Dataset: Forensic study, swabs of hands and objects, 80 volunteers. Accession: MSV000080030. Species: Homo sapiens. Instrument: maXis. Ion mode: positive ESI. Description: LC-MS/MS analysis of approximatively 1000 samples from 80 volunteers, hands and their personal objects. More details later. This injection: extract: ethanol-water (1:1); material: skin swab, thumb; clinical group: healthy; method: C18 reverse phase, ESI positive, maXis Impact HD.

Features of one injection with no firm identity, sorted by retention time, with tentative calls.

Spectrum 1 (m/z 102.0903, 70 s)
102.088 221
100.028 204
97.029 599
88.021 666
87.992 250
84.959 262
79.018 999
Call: Ion formula probably C5H12NO+. This scan alone may not settle the call. Much of the strong signal is not assigned to this ion.

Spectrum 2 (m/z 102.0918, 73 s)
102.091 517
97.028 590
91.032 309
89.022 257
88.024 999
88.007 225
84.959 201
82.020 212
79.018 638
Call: Ion formula probably C5H12NO+. This scan alone may not settle the call. Much of the strong signal is not assigned to this ion.

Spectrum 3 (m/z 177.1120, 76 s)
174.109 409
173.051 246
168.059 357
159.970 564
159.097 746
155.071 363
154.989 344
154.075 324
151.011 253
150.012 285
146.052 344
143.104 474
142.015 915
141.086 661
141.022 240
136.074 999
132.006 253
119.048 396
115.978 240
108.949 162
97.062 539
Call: Ion formula probably C8H17O4+. This spectrum alone may not be enough to confirm it. Much of the strong signal is not assigned to this ion.
